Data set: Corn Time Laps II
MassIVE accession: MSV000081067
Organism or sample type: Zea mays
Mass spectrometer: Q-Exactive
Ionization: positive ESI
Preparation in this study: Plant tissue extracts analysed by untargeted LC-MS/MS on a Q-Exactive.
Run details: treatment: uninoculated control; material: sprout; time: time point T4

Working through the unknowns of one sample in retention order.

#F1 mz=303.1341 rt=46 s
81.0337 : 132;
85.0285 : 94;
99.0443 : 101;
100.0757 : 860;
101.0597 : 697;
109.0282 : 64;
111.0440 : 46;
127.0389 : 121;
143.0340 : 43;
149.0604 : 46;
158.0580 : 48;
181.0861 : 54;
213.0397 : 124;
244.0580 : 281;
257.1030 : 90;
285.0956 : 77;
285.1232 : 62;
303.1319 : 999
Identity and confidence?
By mass alone: 127.0389 C6H7O3+, 101.0597 C5H9O2+, 100.0757 C5H10NO+, 99.0443 C5H7O2+, 85.0285 C4H5O2+, 81.0337 C5H5O+. Formula: undetermined. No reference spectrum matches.

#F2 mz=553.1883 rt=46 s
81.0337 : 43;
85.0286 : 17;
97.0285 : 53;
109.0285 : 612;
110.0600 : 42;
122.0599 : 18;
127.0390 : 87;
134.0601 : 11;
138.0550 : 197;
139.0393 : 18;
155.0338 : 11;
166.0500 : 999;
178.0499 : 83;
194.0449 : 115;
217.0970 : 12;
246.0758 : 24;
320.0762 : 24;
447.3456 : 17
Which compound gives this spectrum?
Ion formula probably C21H33N2O15+. Confidence 0.58.
Annotated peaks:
- 81.0337: C5H5O+
- 97.0285: C5H5O2+
- 109.0285: C6H5O2+
- 110.0600: C6H8NO+
- 127.0390: C6H7O3+
- 138.0550: C7H8NO2+
- 166.0500: C8H8NO3+
- 178.0499: C9H8NO3+
- 194.0449: C9H8NO4+

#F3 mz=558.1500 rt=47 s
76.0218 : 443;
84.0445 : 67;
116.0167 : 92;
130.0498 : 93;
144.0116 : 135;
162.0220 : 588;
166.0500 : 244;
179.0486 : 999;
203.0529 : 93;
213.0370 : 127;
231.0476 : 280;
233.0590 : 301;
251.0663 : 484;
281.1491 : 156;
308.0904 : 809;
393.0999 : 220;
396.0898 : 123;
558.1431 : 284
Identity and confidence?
Ion formula probably C21H28N5O11S+. Confidence 0.56.
Annotated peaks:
- 76.0218: C2H6NS+
- 84.0445: C4H6NO+
- 116.0167: C4H6NOS+
- 130.0498: C5H8NO3+
- 144.0116: C5H6NO2S+
- 162.0220: C5H8NO3S+
- 166.0500: C8H8NO3+
- 203.0529: C12H11OS+
- 213.0370: C13H9OS+
- 231.0476: C13H11O2S+
- 251.0663: C11H11N2O5+
- 281.1491: C14H21N2O4+

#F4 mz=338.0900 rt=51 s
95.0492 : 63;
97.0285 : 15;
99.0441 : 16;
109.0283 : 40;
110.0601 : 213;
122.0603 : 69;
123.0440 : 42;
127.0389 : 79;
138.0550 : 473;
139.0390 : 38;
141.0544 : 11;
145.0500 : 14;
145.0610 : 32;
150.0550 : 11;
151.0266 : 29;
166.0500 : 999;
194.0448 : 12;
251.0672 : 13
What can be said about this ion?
Ranked ion formulas (unconfirmed): C12H20NO8S+ (94% of fragment height); C14H17N3O5P+ (100% of fragment height); C15H17ClN3O4+ (100% of fragment height). If C12H20NO8S+: assigned ions: 166.0500 C8H8NO3+, 138.0550 C7H8NO2+, 127.0389 C6H7O3+, 123.0440 C7H7O2+, 122.0603 C7H8NO+, 110.0601 C6H8NO+, 95.0492 C6H7O+. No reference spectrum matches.

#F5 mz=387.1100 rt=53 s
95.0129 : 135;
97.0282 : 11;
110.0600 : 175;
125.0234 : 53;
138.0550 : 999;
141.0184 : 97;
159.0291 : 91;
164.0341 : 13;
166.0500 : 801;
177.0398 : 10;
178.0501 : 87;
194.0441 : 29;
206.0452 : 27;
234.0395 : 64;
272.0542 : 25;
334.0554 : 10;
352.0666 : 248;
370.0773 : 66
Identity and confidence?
By mass alone: 138.0550 C7H8NO2+, 125.0234 C6H5O3+, 110.0600 C6H8NO+, 95.0129 C5H3O2+. Formula: undetermined. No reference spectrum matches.

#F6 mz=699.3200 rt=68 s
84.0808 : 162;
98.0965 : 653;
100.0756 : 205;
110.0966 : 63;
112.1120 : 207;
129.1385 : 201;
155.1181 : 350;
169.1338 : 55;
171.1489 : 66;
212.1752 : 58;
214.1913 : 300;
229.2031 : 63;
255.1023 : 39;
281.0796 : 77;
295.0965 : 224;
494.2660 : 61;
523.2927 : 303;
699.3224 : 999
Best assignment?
By mass alone: 169.1338 C9H17N2O+, 155.1181 C8H15N2O+, 129.1385 C7H17N2+, 112.1120 C7H14N+, 110.0966 C7H12N+, 98.0965 C6H12N+, 84.0808 C5H10N+. Formula: undetermined. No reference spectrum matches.

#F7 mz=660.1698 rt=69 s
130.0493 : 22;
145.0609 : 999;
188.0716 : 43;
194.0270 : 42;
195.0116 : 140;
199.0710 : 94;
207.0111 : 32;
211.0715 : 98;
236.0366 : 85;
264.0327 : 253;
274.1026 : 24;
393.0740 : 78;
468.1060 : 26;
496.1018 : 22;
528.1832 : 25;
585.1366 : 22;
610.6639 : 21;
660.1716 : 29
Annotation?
Ion C26H34N3O15S+, likely [M+H]+ of C26H33N3O15S; structure open. Likely class: Carboxylic acids and derivatives. Confidence 0.87.
Annotated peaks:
- 145.0609: C5H9N2O3+
- 188.0716: C11H10NO2+
- 194.0270: C9H8NO2S+
- 195.0116: C9H7O3S+
- 199.0710: C8H11N2O4+
- 211.0715: C9H11N2O4+
- 264.0327: C12H10NO4S+
- 393.0740: C17H17N2O7S+
- 660.1716: precursor

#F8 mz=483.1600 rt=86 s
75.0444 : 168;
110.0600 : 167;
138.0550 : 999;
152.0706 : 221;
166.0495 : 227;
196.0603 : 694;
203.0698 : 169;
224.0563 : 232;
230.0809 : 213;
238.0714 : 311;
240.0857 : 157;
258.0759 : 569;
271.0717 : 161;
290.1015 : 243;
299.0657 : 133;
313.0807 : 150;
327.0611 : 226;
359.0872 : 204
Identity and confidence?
Ion formula probably C21H27N2O11+. Confidence 0.62.
Annotated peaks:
- 75.0444: C3H7O2+
- 110.0600: C6H8NO+
- 138.0550: C7H8NO2+
- 152.0706: C8H10NO2+
- 166.0495: C8H8NO3+
- 196.0603: C9H10NO4+
- 203.0698: C12H11O3+
- 224.0563: C10H10NO5+
- 230.0809: C13H12NO3+
- 238.0714: C11H12NO5+
- 240.0857: C11H14NO5+
- 258.0759: C14H12NO4+
- 271.0717: C14H11N2O4+
- 290.1015: C15H16NO5+
- 313.0807: C13H15NO8+•

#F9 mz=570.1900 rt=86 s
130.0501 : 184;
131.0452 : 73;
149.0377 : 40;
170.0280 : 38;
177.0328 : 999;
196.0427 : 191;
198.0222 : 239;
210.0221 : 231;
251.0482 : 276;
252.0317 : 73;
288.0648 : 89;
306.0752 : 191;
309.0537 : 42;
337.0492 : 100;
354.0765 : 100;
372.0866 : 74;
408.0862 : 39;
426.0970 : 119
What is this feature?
By mass alone: 130.0501 C5H8NO3+. Ranked ion formulas (unconfirmed): C28H32N3O8S+ (97% of fragment height). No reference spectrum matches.

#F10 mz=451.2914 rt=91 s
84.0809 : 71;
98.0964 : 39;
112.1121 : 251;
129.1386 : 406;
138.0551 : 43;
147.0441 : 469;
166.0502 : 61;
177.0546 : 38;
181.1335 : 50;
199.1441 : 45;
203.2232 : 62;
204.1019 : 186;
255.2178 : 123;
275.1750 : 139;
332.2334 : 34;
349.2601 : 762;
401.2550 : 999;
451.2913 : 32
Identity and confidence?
Ranked ion formulas (unconfirmed): C23H39N4O5+ (100% of fragment height). If right, neutral C23H38N4O5, [M+H]+. If C23H39N4O5+: fragment formulas: 401.2550 C22H33N4O3+, 349.2601 C19H33N4O2+, 275.1750 C16H23N2O2+, 255.2178 C13H27N4O+, 204.1019 C12H14NO2+, 203.2232 C10H27N4+, 199.1441 C10H19N2O2+, 181.1335 C10H17N2O+, 166.0502 C8H8NO3+, 147.0441 C9H7O2+, 138.0551 C7H8NO2+, 129.1386 C7H17N2+, 112.1121 C7H14N+, 84.0809 C5H10N+. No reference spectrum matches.

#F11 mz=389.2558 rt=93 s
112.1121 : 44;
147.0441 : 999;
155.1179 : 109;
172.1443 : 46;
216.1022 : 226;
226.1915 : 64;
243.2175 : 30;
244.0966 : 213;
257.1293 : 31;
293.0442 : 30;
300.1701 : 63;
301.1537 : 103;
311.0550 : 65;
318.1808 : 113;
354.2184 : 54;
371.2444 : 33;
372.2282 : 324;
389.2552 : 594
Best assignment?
Ion formula probably C21H33N4O3+. Confidence 0.51.
Annotated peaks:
- 112.1121: C7H14N+
- 147.0441: C9H7O2+
- 155.1179: C8H15N2O+
- 172.1443: C8H18N3O+
- 216.1022: C13H14NO2+
- 226.1915: C12H24N3O+
- 244.0966: C14H14NO3+
- 300.1701: C17H22N3O2+ (loss of C4H11NO)
- 301.1537: C17H21N2O3+ (loss of C4H12N2)
- 318.1808: C17H24N3O3+ (loss of C4H9N)
- 354.2184: C21H28N3O2+ (loss of H2O + NH3)
- 372.2282: C21H30N3O3+ (loss of NH3)
- 389.2552: precursor

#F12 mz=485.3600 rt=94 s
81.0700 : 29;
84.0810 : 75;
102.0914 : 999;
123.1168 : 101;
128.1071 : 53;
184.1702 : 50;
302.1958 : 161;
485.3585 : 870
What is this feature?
[M+H]+ of C26H48N2O6, probably CC1(C)CC(OC(=O)CCC(=O)OC2CC(C)(C)N(CCO)C(C)(C)C2)CC(C)(C)N1CCO. Confidence 0.72.
Annotated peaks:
- 84.0810: C5H10N+ tetrahydropyridinium (piperidine type)
- 102.0914: C5H12NO+
- 123.1168: C9H15+
- 128.1071: C7H14NO+
- 184.1702: C11H22NO+
- 302.1958: C15H28NO5+
- 485.3585: precursor
Possible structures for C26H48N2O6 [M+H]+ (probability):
- CC1(C)CC(OC(=O)CCC(=O)OC2CC(C)(C)N(CCO)C(C)(C)C2)CC(C)(C)N1CCO: 72%
- CCON1C(C)(C)CC(OC(=O)CCC(=O)OC2CC(C)(C)N(OCC)C(C)(C)C2)CC1(C)C: 4%
- not listed: 24%

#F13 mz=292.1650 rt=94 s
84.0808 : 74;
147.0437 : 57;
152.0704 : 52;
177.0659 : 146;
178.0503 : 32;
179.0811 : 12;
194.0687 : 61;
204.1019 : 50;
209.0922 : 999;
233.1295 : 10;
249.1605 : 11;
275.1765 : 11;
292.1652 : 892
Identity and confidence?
Ranked ion formulas (unconfirmed): C15H22N3O3+ (97% of fragment height). If C15H22N3O3+: peaks explained: 209.0922 C10H13N2O3+, 204.1019 C12H14NO2+, 177.0659 C9H9N2O2+, 152.0704 C8H10NO2+, 147.0437 C9H7O2+, 84.0808 C5H10N+. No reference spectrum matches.

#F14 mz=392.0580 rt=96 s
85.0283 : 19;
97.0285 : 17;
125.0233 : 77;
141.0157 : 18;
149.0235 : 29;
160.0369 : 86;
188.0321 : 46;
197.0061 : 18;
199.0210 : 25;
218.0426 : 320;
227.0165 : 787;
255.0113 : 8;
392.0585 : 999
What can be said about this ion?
Ion formula probably C15H15NNaO10+. Confidence 0.66.
Annotated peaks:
- 125.0233: C6H5O3+
- 160.0369: C7H7NNaO2+
- 188.0321: C8H7NNaO3+
- 218.0426: C9H9NNaO4+
- 227.0165: C7H8NaO7+
- 392.0585: precursor

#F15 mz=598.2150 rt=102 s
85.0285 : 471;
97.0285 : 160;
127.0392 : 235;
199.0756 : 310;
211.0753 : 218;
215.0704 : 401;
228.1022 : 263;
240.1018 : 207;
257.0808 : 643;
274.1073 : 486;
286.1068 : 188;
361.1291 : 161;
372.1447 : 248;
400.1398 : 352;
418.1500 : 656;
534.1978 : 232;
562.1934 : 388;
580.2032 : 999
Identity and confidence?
Ion formula probably C27H36NO14+. Confidence 0.63.
Annotated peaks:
- 85.0285: C4H5O2+
- 97.0285: C5H5O2+
- 127.0392: C6H7O3+
- 199.0756: C13H11O2+
- 211.0753: C14H11O2+
- 215.0704: C13H11O3+
- 228.1022: C14H14NO2+
- 240.1018: C15H14NO2+
- 257.0808: C15H13O4+
- 274.1073: C15H16NO4+
- 286.1068: C16H16NO4+
- 361.1291: C19H21O7+
- 372.1447: C20H22NO6+
- 400.1398: C21H22NO7+
- 418.1500: C21H24NO8+
- 534.1978: C26H32NO11+ (loss of CH2O2 + H2O)
- 562.1934: C27H32NO12+ (loss of 2 H2O)
- 580.2032: C27H34NO13+ (loss of H2O)

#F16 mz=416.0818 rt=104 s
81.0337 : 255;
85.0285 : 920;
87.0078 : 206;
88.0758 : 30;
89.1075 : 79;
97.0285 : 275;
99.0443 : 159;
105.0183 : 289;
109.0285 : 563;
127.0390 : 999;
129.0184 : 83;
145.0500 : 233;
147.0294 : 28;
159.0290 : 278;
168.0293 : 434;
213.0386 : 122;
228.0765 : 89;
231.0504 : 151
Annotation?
Ion C16H18NO12+, likely [M+H]+ of C16H17NO12; structure open. Confidence 0.81.
Annotated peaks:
- 81.0337: C5H5O+
- 85.0285: C4H5O2+
- 87.0078: C3H3O3+
- 97.0285: C5H5O2+
- 99.0443: C5H7O2+
- 105.0183: C3H5O4+
- 109.0285: C6H5O2+
- 127.0390: C6H7O3+
- 129.0184: C5H5O4+
- 145.0500: C6H9O4+
- 159.0290: C6H7O5+
- 168.0293: C7H6NO4+
- 213.0386: C9H9O6+
- 231.0504: C9H11O7+

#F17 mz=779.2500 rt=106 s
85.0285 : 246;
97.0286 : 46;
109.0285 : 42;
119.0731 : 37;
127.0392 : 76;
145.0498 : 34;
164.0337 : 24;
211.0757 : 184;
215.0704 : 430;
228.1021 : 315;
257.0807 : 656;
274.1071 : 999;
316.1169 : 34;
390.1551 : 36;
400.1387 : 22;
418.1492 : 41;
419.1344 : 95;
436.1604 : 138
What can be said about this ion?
By mass alone: 127.0392 C6H7O3+, 85.0285 C4H5O2+. Formula: undetermined. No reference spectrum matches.

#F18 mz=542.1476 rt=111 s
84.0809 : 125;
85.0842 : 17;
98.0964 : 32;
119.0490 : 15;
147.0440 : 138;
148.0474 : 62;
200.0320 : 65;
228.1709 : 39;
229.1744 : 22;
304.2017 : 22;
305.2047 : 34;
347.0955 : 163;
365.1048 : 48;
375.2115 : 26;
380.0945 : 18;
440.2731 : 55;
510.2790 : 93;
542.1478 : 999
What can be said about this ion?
Ion formula probably C21H29NNaO14+. Confidence 0.59.
Annotated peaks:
- 84.0809: C5H10N+
- 98.0964: C6H12N+
- 119.0490: C8H7O+
- 147.0440: C9H7O2+
- 200.0320: C9H7NNaO3+
- 347.0955: C12H20NaO10+
- 365.1048: C12H22NaO11+
- 380.0945: C15H19NNaO9+
- 542.1478: precursor

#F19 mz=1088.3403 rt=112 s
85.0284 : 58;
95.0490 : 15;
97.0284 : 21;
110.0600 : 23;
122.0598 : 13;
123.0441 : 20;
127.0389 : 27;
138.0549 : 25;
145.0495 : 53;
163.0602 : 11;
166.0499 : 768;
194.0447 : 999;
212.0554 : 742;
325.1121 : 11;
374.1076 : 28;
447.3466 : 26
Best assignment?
Ion C42H62N3O30+, likely [2M+NH4]+ of C21H29NO15; structure open. This ion alone may not settle the call. Confidence 0.88.
Annotated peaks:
- 85.0284: C4H5O2+
- 145.0495: C6H9O4+
- 166.0499: C8H8NO3+
- 194.0447: C9H8NO4+
- 212.0554: C9H10NO5+

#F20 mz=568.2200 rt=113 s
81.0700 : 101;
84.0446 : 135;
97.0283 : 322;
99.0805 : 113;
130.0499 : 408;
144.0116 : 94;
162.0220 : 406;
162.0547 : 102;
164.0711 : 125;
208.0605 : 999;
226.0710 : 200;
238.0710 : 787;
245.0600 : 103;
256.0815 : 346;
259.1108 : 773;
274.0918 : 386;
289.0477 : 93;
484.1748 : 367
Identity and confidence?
Ranked ion formulas (unconfirmed): C27H38NO10S+ (100% of fragment height). If right, neutral C27H37NO10S, [M+H]+. If C27H38NO10S+: peaks explained: 274.0918 C11H16NO7+, 259.1108 C19H15O+, 256.0815 C11H14NO6+, 245.0600 C17H9O2+, 238.0710 C11H12NO5+, 226.0710 C10H12NO5+, 208.0605 C10H10NO4+, 164.0711 C9H10NO2+, 162.0547 C9H8NO2+, 162.0220 C5H8NO3S+, 144.0116 C5H6NO2S+, 130.0499 C5H8NO3+, 99.0805 C6H11O+, 97.0283 C5H5O2+, 84.0446 C4H6NO+, 81.0700 C6H9+. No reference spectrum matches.

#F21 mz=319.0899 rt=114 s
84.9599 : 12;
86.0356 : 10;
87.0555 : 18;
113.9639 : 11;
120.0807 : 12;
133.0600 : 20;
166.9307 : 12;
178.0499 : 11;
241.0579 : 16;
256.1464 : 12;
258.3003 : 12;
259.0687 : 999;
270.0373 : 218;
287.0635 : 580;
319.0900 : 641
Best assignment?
Mass differences fit CH4O to 287.0635, C2H4O2 to 259.0687. Ranked ion formulas (unconfirmed): C13H16N2NaO6+ (80% of fragment height); C8H20N2O9P+ (80% of fragment height). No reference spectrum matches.

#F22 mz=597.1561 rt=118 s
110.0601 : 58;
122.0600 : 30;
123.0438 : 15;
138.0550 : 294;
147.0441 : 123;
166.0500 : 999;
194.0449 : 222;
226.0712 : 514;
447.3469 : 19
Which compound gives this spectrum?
By mass alone: 138.0550 C7H8NO2+, 110.0601 C6H8NO+. Ranked ion formulas (unconfirmed): C25H29N2O15+ (96% of fragment height). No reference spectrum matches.

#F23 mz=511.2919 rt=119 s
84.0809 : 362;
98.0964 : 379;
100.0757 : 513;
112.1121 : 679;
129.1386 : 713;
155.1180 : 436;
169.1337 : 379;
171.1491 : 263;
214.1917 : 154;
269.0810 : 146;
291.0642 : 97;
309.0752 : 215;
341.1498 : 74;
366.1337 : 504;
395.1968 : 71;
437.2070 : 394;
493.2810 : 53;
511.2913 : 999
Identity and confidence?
Ion formula probably C28H39N4O5+. This scan alone may not settle the call. Confidence 0.64.
Annotated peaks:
- 84.0809: C5H10N+
- 98.0964: C6H12N+
- 100.0757: C5H10NO+
- 112.1121: C7H14N+
- 129.1386: C7H17N2+
- 155.1180: C8H15N2O+
- 169.1337: C9H17N2O+
- 171.1491: C9H19N2O+
- 214.1917: C11H24N3O+
- 309.0752: C18H13O5+
- 341.1498: C19H21N2O4+
- 366.1337: C21H20NO5+
- 395.1968: C23H27N2O4+
- 437.2070: C25H29N2O5+ (loss of C3H10N2)
- 493.2810: C28H37N4O4+ (loss of H2O)
- 511.2913: precursor
Possible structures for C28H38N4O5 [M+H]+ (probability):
- NCCCNCCCCNCCCN(C(=O)C=Cc1ccc(O)cc1)C(=O)C=Cc1ccc(O)c(O)c1: 13%
- O=C1CC(c2ccc(O)cc2)NCCCNCCCCN(C(=O)C=Cc2ccc(O)c(O)c2)CCCN1 (in silico): 3%
- not listed: 84%

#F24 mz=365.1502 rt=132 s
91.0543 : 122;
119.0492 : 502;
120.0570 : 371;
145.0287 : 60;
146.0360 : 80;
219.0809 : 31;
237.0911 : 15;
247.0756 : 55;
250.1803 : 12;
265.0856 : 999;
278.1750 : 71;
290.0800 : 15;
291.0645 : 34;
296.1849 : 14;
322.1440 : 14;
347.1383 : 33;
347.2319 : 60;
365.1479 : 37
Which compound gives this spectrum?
Ion formula probably C16H26N2NaO4S+. This ion alone may not settle the call.

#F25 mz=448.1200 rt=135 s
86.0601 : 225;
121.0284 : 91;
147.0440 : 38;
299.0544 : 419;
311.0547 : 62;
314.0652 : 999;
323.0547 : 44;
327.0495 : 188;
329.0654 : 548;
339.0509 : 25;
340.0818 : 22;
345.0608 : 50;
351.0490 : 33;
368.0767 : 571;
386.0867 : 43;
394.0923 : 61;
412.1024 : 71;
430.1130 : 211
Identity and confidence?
Ranked ion formulas (unconfirmed): C19H23NNaO10+ (95% of fragment height). If right, neutral C19H23NO10, [M+Na]+. If C19H23NNaO10+: fragment formulas: 430.1130 C19H21NNaO9+, 345.0608 C17H13O8+, 329.0654 C17H13O7+, 327.0495 C17H11O7+, 323.0547 C18H11O6+, 311.0547 C17H11O6+, 299.0544 C16H11O6+, 121.0284 C7H5O2+, 86.0601 C4H8NO+. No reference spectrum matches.
